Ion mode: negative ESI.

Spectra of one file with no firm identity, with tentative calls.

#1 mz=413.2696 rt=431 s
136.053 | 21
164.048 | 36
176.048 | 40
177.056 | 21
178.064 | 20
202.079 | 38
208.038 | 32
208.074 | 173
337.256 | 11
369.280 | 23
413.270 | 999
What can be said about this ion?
Tentatively COC(=O)C1=C(C)C(C)(CC=C(C)CCC=C(C)CCC=C(C)C)C(=O)C(C)=C1O (C26H38O4, [M-H]-).
Structure candidates for C26H38O4 [M-H]-, most likely first: COC(=O)C1=C(C)C(C)(CC=C(C)CCC=C(C)CCC=C(C)C)C(=O)C(C)=C1O (0.52); something else (0.48)

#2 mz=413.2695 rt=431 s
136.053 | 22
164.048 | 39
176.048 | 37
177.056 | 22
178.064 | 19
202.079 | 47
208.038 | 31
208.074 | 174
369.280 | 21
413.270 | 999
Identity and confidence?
Tentatively COC(=O)C1=C(C)C(C)(CC=C(C)CCC=C(C)CCC=C(C)C)C(=O)C(C)=C1O (C26H38O4, [M-H]-). Likely class: Prenol lipids.
Structure candidates for C26H38O4 [M-H]-, most likely first: COC(=O)C1=C(C)C(C)(CC=C(C)CCC=C(C)CCC=C(C)C)C(=O)C(C)=C1O (0.52); something else (0.48)

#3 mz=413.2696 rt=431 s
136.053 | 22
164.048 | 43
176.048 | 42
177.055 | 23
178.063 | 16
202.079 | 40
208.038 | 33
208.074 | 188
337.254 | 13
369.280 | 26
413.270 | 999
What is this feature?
Tentatively COC(=O)C1=C(C)C(C)(CC=C(C)CCC=C(C)CCC=C(C)C)C(=O)C(C)=C1O (C26H38O4, [M-H]-).
Structure candidates for C26H38O4 [M-H]-, most likely first: COC(=O)C1=C(C)C(C)(CC=C(C)CCC=C(C)CCC=C(C)C)C(=O)C(C)=C1O (0.52); something else (0.48)

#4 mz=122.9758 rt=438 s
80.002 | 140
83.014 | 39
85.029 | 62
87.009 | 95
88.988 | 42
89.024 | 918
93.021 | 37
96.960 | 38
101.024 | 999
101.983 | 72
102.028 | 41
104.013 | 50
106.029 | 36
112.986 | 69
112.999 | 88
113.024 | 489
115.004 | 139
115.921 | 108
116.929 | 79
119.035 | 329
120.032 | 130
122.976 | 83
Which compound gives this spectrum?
The ion is C2H3O4S-. This scan alone may not settle the call. Much of the strong signal is not assigned to this ion.

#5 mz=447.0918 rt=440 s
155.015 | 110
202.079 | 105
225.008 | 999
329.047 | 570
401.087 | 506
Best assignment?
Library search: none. Tentative formulas, best first: C19H25Cl2N2O4S-, score 0.11. Mass differences fit CH2O2 to 401.087.

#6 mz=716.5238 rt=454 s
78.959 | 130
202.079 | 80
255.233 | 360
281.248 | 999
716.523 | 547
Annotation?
A weak lead: PE 34:1, C39H76NO8P, [M-H]-.

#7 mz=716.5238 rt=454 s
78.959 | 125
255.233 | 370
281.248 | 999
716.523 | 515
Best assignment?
A weak lead: PE 34:1, C39H76NO8P, [M-H]-.

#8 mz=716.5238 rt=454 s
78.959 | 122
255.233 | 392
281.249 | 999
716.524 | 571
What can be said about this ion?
A weak lead: PE 34:1, C39H76NO8P, [M-H]-.

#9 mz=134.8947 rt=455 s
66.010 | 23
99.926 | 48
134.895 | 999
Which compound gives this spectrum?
Likely inorganic or metal-containing ion. This scan alone may not settle the call.

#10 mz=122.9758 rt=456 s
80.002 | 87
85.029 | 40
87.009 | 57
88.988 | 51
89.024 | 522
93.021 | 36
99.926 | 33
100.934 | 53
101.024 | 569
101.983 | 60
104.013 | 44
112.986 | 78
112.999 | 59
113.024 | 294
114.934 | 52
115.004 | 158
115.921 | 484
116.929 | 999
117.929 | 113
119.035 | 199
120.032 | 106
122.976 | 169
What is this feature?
The ion is C2H3O4S-. This scan alone may not settle the call. Much of the strong signal is not assigned to this ion.

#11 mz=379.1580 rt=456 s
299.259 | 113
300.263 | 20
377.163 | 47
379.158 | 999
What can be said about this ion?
Best ion formula, uncertain: C23H24ClN2O-.

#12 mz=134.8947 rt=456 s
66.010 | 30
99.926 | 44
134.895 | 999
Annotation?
Likely inorganic or metal-containing ion. This scan alone may not settle the call.

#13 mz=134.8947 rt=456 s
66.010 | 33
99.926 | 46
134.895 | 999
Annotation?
Likely inorganic or metal-containing ion. This scan alone may not settle the call.

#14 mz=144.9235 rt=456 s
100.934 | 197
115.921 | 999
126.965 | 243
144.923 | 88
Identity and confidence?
Likely inorganic or metal-containing ion.

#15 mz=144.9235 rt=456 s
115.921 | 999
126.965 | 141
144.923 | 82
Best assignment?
Likely inorganic or metal-containing ion.
